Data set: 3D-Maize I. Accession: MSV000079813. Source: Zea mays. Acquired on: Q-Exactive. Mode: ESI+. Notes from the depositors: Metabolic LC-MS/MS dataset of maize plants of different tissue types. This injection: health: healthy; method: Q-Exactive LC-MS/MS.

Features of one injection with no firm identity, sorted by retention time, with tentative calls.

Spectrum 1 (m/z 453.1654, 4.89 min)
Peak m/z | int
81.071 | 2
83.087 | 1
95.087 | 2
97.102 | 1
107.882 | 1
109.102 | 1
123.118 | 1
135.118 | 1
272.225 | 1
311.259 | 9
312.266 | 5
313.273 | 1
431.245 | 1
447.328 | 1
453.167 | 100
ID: Tentative composition C24H30KO6+. This scan alone may not settle the call.

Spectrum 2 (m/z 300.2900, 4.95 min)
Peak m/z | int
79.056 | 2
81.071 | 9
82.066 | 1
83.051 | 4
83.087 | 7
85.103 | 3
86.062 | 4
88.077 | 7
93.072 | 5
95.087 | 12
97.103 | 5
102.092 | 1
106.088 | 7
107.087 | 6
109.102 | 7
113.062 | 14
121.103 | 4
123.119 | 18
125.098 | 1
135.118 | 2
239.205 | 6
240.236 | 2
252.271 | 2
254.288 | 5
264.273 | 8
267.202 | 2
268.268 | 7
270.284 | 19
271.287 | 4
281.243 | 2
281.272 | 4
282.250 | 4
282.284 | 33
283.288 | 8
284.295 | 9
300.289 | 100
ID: The ion is C18H38NO2+.

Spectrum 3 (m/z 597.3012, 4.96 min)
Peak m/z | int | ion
79.055 | 3 | 
81.070 | 15 | C6H9+
83.086 | 6 | C6H11+
91.056 | 2 | 
93.070 | 4 | C7H9+
95.086 | 15 | C7H11+
97.102 | 5 | C7H13+
98.986 | 2 | 
105.071 | 2 | 
107.086 | 3 | 
109.101 | 9 | C8H13+
119.086 | 3 | 
121.101 | 4 | 
123.119 | 4 | 
133.102 | 3 | 
135.118 | 2 | 
137.134 | 2 | 
147.119 | 3 | 
155.010 | 3 | 
263.242 | 2 | 
337.273 | 100 | C21H37O3+
338.277 | 27 | 
339.286 | 3 | 
ID: Tentatively the lipid LPI 18:2 (C27H49O12P, [M+H]+).

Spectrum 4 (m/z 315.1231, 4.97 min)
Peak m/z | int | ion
81.071 | 4 | 
83.087 | 3 | 
95.086 | 5 | C7H11+
105.071 | 4 | 
106.087 | 6 | 
109.102 | 4 | 
121.103 | 2 | 
123.118 | 3 | 
131.051 | 2 | 
133.067 | 3 | 
133.103 | 3 | 
161.060 | 25 | C10H9O2+
162.066 | 3 | 
167.087 | 2 | 
195.083 | 9 | 
222.070 | 4 | 
223.075 | 20 | C15H11O2+ (loss of C3H8O3)
224.083 | 5 | 
240.081 | 2 | 
251.071 | 10 | C16H11O3+ (loss of C2H8O2)
253.219 | 2 | 
255.101 | 14 | C16H15O3+ (loss of C2H4O2)
256.110 | 3 | 
263.205 | 2 | 
268.078 | 5 | 
269.085 | 3 | 
280.269 | 3 | 
281.216 | 4 | 
283.053 | 3 | 
283.096 | 100 | C17H15O4+ (loss of CH4O)
284.101 | 27 | 
298.279 | 4 | 
315.122 | 24 | C18H19O5+ (precursor)
ID: Tentative composition C18H19O5+. The call may need more than this one scan.
Candidates for C18H18O5 [M+H]+, with the chance of each: 0.46 Diethylene glycol dibenzoate, O=C(OCCOCCOC(=O)c1ccccc1)c1ccccc1; 0.54 none of these

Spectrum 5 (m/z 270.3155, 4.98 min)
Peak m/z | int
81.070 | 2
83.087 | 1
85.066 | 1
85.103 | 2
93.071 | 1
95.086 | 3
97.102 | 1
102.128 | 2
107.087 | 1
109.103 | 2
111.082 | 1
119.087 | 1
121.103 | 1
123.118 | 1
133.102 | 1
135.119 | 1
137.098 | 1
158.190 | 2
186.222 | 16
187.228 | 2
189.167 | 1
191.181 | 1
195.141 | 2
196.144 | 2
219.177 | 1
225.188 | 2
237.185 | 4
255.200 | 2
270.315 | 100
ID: The ion is C18H40N+.

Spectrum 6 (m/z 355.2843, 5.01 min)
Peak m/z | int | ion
79.055 | 16 | C6H7+
81.070 | 93 | C6H9+
83.086 | 30 | C6H11+
91.056 | 16 | 
93.070 | 27 | C7H9+
95.086 | 100 | C7H11+
96.090 | 10 | 
97.065 | 11 | C6H9O+
97.102 | 23 | C7H13+
105.070 | 14 | C8H9+
107.086 | 29 | C8H11+
109.102 | 68 | C8H13+
119.050 | 10 | C8H7O+
119.086 | 20 | C9H11+
121.101 | 40 | C9H13+
123.117 | 35 | C9H15+
133.101 | 33 | C10H13+
135.117 | 26 | C10H15+
137.132 | 21 | C10H17+
140.143 | 15 | 
147.044 | 98 | 
147.117 | 23 | C11H15+
148.047 | 11 | 
149.132 | 26 | C11H17+
151.148 | 15 | C11H19+
161.133 | 30 | C12H17+
163.150 | 25 | 
165.164 | 13 | C12H21+
175.148 | 21 | C13H19+
189.164 | 11 | C14H21+
245.226 | 76 | C18H29+
246.230 | 16 | 
263.237 | 74 | C18H31O+ (loss of C3H8O3)
264.240 | 21 | 
337.273 | 64 | C21H37O3+ (loss of H2O)
338.277 | 19 | 
ID: Likely formula C21H38O4 ([M+H]+, ion C21H39O4+). Class: Fatty Acyls.

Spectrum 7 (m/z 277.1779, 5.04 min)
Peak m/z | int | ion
79.056 | 6 | 
81.070 | 24 | C6H9+
83.050 | 3 | 
83.087 | 7 | 
85.103 | 6 | 
87.045 | 35 | C4H7O2+
93.071 | 12 | 
95.086 | 20 | C7H11+
105.071 | 5 | C8H9+
107.087 | 7 | 
109.065 | 9 | C7H9O+
109.101 | 9 | C8H13+
111.044 | 11 | C6H7O2+
111.082 | 6 | 
113.098 | 7 | 
121.101 | 10 | C9H13+
123.119 | 6 | 
131.087 | 4 | 
133.103 | 8 | 
135.117 | 12 | C10H15+
137.060 | 100 | C8H9O2+
138.065 | 9 | 
147.119 | 7 | 
149.023 | 17 | C8H5O3+
149.098 | 5 | 
149.135 | 6 | 
151.077 | 4 | 
161.098 | 6 | 
161.135 | 5 | 
163.114 | 6 | 
172.097 | 59 | 
173.103 | 8 | 
175.113 | 3 | 
203.182 | 6 | 
231.178 | 6 | 
277.180 | 31 | C17H25O3+ (precursor)
ID: Tentative composition C17H25O3+.

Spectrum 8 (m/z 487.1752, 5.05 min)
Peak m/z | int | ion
105.070 | 6 | C8H9+
119.049 | 3 | 
122.036 | 2 | 
133.065 | 7 | C9H9O+
137.060 | 100 | C8H9O2+
138.063 | 11 | 
147.044 | 20 | C9H7O2+
161.060 | 61 | C10H9O2+
162.063 | 7 | 
175.075 | 2 | 
199.075 | 23 | C13H11O2+
200.079 | 4 | 
203.085 | 9 | C16H11+
220.089 | 3 | 
231.080 | 23 | C17H11O+
232.086 | 7 | 
248.083 | 9 | 
249.088 | 3 | 
259.075 | 25 | C18H11O2+
260.082 | 26 | 
261.087 | 6 | 
263.106 | 19 | C18H15O2+
264.110 | 4 | 
276.078 | 13 | C18H12O3+•
277.084 | 6 | 
291.101 | 94 | C19H15O3+
292.105 | 30 | 
293.109 | 4 | 
295.133 | 2 | 
308.105 | 3 | 
323.127 | 29 | C20H19O4+
324.131 | 7 | 
401.166 | 2 | 
419.177 | 16 | 
437.186 | 3 | 
442.191 | 3 | 
ID: Likely formula C29H26O7 ([M+H]+, ion C29H27O7+).

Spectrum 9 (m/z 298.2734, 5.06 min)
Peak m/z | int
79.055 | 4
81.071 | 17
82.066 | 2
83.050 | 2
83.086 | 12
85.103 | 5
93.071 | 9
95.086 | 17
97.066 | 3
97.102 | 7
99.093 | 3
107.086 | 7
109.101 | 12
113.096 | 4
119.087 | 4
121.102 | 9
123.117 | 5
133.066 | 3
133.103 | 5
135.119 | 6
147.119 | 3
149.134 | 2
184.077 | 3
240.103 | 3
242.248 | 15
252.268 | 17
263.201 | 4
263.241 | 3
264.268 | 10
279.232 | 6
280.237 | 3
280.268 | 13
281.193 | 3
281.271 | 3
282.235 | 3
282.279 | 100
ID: The ion is C18H36NO2+.

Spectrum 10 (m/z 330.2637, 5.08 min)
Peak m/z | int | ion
79.055 | 11 | C6H7+
81.070 | 29 | C6H9+
83.086 | 12 | C6H11+
91.055 | 7 | C7H7+
93.070 | 21 | C7H9+
95.086 | 32 | C7H11+
97.102 | 24 | C7H13+
107.086 | 18 | C8H11+
109.102 | 33 | C8H13+
119.086 | 11 | C9H11+
121.101 | 25 | C9H13+
123.081 | 11 | C8H11O+
123.117 | 10 | C9H15+
125.096 | 24 | C8H13O+
133.101 | 12 | C10H13+
135.117 | 21 | C10H15+
137.096 | 19 | C9H13O+
139.112 | 17 | C9H15O+
147.117 | 10 | C11H15+
149.133 | 13 | C11H17+
151.112 | 9 | C10H15O+
153.127 | 7 | C10H17O+
161.132 | 8 | C12H17+
173.117 | 10 | 
181.122 | 9 | C11H17O2+
189.112 | 18 | C9H17O4+
231.211 | 7 | C17H27+ (loss of CH9NO4)
241.195 | 7 | C18H25+ (loss of H11NO4)
249.221 | 16 | C17H29O+ (loss of CH7NO3)
259.205 | 12 | C18H27O+ (loss of H9NO3)
277.216 | 100 | C18H29O2+ (loss of 2 H2O + NH3)
278.220 | 26 | 
279.231 | 10 | 
295.227 | 96 | C18H31O3+ (loss of H2O + NH3)
296.230 | 25 | 
296.295 | 8 | 
ID: Likely formula C18H32O4 ([M+NH4]+, ion C18H36NO4+). This scan alone may not settle the call.

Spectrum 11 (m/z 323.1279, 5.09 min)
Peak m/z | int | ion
81.071 | 34 | 
83.087 | 9 | 
85.066 | 11 | C5H9O+
93.071 | 11 | C7H9+
95.087 | 24 | 
99.082 | 9 | C6H11O+
101.061 | 18 | C5H9O2+
107.087 | 24 | 
109.101 | 39 | C8H13+
113.061 | 11 | 
119.087 | 10 | C9H11+
121.103 | 11 | 
123.118 | 9 | 
133.067 | 33 | 
135.082 | 8 | 
135.118 | 12 | 
137.062 | 9 | 
147.045 | 9 | C9H7O2+
149.024 | 55 | C8H5O3+
149.134 | 7 | 
161.060 | 66 | C10H9O2+
163.113 | 8 | 
173.083 | 10 | 
217.109 | 10 | 
231.084 | 35 | 
248.086 | 9 | 
251.128 | 10 | 
259.079 | 29 | 
260.082 | 40 | 
263.111 | 9 | 
273.188 | 8 | 
277.218 | 9 | 
289.219 | 7 | 
291.102 | 100 | C19H15O3+ (loss of CH4O)
292.110 | 25 | C19H16O3+•
307.232 | 10 | 
ID: The ion is C20H19O4+. This scan alone may not settle the call.

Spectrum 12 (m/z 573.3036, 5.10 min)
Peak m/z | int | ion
81.070 | 6 | C6H9+
83.086 | 4 | C6H11+
85.102 | 7 | C6H13+
95.086 | 9 | C7H11+
97.103 | 2 | 
98.985 | 10 | H4O4P+
109.029 | 2 | 
109.101 | 5 | C8H13+
123.117 | 3 | 
155.010 | 29 | C3H8O5P+
239.241 | 3 | 
313.273 | 100 | C19H37O3+
314.277 | 25 | 
317.064 | 3 | 
393.240 | 3 | 
ID: Probably LPI 16:0, C25H49O12P, as [M+H]+.

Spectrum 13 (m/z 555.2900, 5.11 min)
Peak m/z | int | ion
81.070 | 10 | C6H9+
83.087 | 6 | 
85.102 | 7 | C6H13+
87.045 | 3 | 
95.087 | 12 | 
97.103 | 5 | 
98.985 | 28 | H4O4P+
99.045 | 2 | 
105.071 | 2 | 
109.030 | 6 | 
109.102 | 7 | C8H13+
123.118 | 4 | 
145.029 | 3 | 
155.010 | 100 | C3H8O5P+
169.051 | 3 | 
177.055 | 24 | C10H9O3+
239.240 | 6 | 
313.240 | 3 | 
313.274 | 58 | C19H37O3+
314.277 | 16 | 
317.069 | 5 | 
337.280 | 6 | 
338.283 | 5 | 
393.247 | 4 | 
401.296 | 2 | 
ID: Probably LPI 16:0, C25H49O12P, as [M+H-H2O]+.

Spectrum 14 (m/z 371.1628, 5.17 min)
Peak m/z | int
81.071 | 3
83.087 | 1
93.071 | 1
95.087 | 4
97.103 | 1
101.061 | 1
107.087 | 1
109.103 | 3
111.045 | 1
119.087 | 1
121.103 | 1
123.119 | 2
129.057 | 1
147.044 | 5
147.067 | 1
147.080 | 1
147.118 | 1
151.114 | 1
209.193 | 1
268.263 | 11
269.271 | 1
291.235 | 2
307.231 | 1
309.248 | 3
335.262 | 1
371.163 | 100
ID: Fragments with one fitting formula: 119.087 C9H11+, 83.087 C6H11+. No formula scored well. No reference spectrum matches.

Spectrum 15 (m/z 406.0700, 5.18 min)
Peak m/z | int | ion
251.002 | 100 | C13H9Cl2O+
252.006 | 16 | 
252.999 | 51 | 
291.033 | 3 | 
337.039 | 14 | 
338.042 | 3 | 
339.036 | 8 | 
406.072 | 20 | C19H18Cl2N3O3+ (precursor)
ID: [M+H]+ of C19H17Cl2N3O3, probably Difenoconazole, CC1COC(Cn2cncn2)(c2ccc(Oc3ccc(Cl)cc3)cc2Cl)O1.
Candidates for C19H17Cl2N3O3 [M+H]+, with the chance of each: 0.90 Difenoconazole, CC1COC(Cn2cncn2)(c2ccc(Oc3ccc(Cl)cc3)cc2Cl)O1; 0.10 none of these

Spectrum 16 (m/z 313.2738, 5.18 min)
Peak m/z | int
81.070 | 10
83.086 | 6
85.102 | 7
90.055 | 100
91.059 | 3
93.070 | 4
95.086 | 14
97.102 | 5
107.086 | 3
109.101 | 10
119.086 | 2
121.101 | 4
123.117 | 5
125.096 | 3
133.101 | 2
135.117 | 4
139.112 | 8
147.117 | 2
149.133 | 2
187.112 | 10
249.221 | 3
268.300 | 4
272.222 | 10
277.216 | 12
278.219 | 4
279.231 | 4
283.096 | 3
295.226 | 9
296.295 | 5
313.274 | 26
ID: Tentative composition C19H37O3+. Much of the strong signal is not assigned to this ion.
